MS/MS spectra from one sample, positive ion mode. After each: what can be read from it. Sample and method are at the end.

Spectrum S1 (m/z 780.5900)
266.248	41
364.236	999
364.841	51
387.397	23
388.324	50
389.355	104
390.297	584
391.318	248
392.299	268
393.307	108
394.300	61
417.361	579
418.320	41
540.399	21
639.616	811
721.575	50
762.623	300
Ion formula probably C45H83NO7P+. It comes off at 58.9 min.

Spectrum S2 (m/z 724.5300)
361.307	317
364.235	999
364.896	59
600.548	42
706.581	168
Ion formula probably C41H75NO7P+. It comes off at 56.0 min.

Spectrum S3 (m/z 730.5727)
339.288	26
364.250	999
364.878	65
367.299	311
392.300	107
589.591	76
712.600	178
Ion formula probably C41H81NO7P+. A better scan would help confirm this. (p = 0.75). It comes off at 59.7 min.
Annotated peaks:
589.591 = C40H77O2+
364.250 = C21H34NO4+

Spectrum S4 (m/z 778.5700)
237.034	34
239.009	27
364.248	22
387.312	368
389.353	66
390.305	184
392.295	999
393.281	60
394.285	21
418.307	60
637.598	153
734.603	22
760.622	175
Ion formula probably C45H81NO7P+. (p = 0.81). It comes off at 58.7 min.
Annotated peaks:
418.307 = C22H45NO4P+
393.281 = C27H37O2+
392.295 = C27H38NO+

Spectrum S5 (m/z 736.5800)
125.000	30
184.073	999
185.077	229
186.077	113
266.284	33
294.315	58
A weak lead: PC O-32:0;O, C40H82NO8P, [M+H]+. (p = 0.83). It comes off at 59.3 min.
Annotated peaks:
294.315 = C20H40N+
184.073 = C5H15NO4P+

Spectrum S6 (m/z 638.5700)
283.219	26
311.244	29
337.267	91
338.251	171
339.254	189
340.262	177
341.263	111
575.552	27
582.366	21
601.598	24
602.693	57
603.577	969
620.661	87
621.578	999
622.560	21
The ion is C39H76NO5+. A better scan would help confirm this. Much of the strong signal is not assigned to this ion. It comes off at 58.3 min.

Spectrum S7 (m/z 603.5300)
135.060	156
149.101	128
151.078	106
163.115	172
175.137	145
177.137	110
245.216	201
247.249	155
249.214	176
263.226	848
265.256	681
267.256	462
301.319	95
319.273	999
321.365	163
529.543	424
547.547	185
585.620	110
The ion is C39H71O4+. A better scan would help confirm this. It comes off at 56.2 min.

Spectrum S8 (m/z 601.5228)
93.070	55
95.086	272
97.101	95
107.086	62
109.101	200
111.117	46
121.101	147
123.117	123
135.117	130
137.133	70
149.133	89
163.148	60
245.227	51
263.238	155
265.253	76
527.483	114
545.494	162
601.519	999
Small ions: 163.148 C12H19+, 149.133 C11H17+, 137.133 C10H17+, 135.117 C10H15+, 123.117 C9H15+, 121.101 C9H13+, 111.117 C8H15+, 109.101 C8H13+, 107.086 C8H11+, 97.101 C7H13+, 95.086 C7H11+, 93.070 C7H9+. Formula candidates: C36H73O4S+ (score 0.14, explains 100%). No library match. It comes off at 58.2 min.

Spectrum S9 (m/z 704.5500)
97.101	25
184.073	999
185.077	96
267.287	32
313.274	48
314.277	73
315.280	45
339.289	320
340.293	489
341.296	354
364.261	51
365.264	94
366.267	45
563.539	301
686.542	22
Likely the lipid PE O-34:2 (C39H76NO7P, [M+H]+). The selected precursor is its M+2 isotope peak. (p = 0.73). It comes off at 57.9 min.

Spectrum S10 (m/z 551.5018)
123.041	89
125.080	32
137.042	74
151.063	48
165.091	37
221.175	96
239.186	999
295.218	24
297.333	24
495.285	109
The ion is C35H67O4+. A better scan would help confirm this. It comes off at 59.6 min.

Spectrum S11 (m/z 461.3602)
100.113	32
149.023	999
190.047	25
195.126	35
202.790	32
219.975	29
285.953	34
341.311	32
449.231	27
Likely formula C29H48O4 ([M+H]+, ion C29H49O4+). Likely class: Benzene and substituted derivatives. A better scan would help confirm this. (p = 0.86). It comes off at 58.7 min.
Annotated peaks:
149.023 = C8H5O3+
Possible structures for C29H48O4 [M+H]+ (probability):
1-O-decyl 2-O-undecyl benzene-1,2-dicarboxylate, CCCCCCCCCCCOC(=O)c1ccccc1C(=O)OCCCCCCCCCC: 13%
2-henicosoxycarbonylbenzoic acid, CCCCCCCCCCCCCCCCCCCCCOC(=O)c1ccccc1C(=O)O: 8%
other: 79%

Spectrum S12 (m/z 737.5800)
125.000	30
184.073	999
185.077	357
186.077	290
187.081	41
Formula candidates: C39H82N2O8P+ (score 0.28, explains 84%). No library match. It comes off at 56.5 min.

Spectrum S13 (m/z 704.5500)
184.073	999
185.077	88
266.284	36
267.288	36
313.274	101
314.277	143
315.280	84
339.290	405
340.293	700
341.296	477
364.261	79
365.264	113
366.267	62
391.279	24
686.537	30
Likely the lipid PE O-34:2 (C39H76NO7P, [M+H]+). The selected precursor is its M+2 isotope peak. (p = 0.74). It comes off at 56.9 min.

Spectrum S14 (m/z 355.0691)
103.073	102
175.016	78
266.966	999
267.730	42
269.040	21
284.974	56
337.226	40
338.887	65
Reads as siloxane background ion. A better scan would help confirm this. (p = 0.93). It comes off at 57.4 min.

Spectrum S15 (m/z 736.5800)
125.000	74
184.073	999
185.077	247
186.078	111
A weak lead: PC O-32:0;O, C40H82NO8P, [M+H]+. (p = 0.83). It comes off at 58.3 min.
Annotated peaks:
184.073 = C5H15NO4P+
125.000 = C2H6O4P+

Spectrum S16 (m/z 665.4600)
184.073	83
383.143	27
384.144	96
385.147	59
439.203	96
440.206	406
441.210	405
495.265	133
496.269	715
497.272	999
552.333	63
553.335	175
Ion formula probably C42H64O4P+. The selected precursor is its M+2 isotope peak. It comes off at 57.5 min.

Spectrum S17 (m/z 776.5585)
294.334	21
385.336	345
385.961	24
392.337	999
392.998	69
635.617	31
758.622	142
The ion is C45H79NO7P+. A better scan would help confirm this. It comes off at 56.8 min.

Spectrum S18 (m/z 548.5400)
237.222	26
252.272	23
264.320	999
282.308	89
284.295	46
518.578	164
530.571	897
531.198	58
The ion is C36H70NO2+. A better scan would help confirm this. Much of the strong signal is not assigned to this ion. It comes off at 57.6 min.

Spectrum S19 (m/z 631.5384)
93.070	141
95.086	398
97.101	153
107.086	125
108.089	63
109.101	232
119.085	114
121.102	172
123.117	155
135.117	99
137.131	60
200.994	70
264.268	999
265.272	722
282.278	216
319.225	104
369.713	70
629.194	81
Small ions: 135.117 C10H15+, 123.117 C9H15+, 121.102 C9H13+, 119.085 C9H11+, 109.101 C8H13+, 107.086 C8H11+, 97.101 C7H13+, 95.086 C7H11+, 93.070 C7H9+. No confident formula. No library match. It comes off at 57.9 min.

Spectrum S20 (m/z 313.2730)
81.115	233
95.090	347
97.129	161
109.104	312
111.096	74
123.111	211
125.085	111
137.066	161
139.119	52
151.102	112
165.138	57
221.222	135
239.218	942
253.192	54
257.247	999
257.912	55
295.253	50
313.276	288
Ion formula probably C19H37O3+. Much of the strong signal is not assigned to this ion. It comes off at 59.6 min.

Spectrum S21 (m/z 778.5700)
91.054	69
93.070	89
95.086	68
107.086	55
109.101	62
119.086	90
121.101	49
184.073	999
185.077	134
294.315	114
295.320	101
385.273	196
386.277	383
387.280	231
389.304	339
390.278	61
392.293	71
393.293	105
Ion formula probably C45H81NO7P+. A better scan would help confirm this. (p = 0.73). It comes off at 56.6 min.
Annotated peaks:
389.304 = C25H41O3+
294.315 = C20H40N+
184.073 = C5H15NO4P+
121.101 = C9H13+
119.086 = C9H11+
109.101 = C8H13+
107.086 = C8H11+
95.086 = C7H11+
93.070 = C7H9+
91.054 = C7H7+

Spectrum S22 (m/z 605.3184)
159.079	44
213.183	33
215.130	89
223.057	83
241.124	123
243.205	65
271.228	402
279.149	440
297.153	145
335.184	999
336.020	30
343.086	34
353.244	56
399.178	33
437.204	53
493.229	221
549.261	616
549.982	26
The ion is C33H51O6P2+. A better scan would help confirm this. It comes off at 56.0 min.

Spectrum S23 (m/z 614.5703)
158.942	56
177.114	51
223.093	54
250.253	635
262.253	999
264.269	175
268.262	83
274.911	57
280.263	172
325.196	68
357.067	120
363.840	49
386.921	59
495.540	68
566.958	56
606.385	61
Likely the lipid Cer 37:0;O4 (C37H75NO5, [M+H]+). A better scan would help confirm this. (p = 0.70). It comes off at 59.6 min.
Annotated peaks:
280.263 = C18H34NO+
268.262 = C17H34NO+
264.269 = C18H34N+
262.253 = C18H32N+
250.253 = C17H32N+

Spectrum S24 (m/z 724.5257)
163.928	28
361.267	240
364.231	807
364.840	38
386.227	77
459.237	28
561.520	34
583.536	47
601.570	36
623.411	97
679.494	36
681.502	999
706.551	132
Ion formula probably C39H76NNaO7P+. This ion alone may not settle the call. It comes off at 57.0 min.

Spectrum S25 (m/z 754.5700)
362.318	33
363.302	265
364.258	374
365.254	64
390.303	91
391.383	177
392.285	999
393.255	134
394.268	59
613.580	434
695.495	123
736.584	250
Ion formula probably C43H81NO7P+. Likely class: Glycerophospholipids. A better scan would help confirm this. (p = 0.88). It comes off at 59.6 min.
Annotated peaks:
393.255 = C23H38O3P+
363.302 = C20H44O3P+

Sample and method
Organism: Mus musculus
Instrument: LTQ Orbitrap Velos
Material: lung
Time: 2 days
Method: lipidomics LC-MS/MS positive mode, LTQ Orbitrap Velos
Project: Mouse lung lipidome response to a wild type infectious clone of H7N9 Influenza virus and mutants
Keywords: omics, lipidomics, H7N9
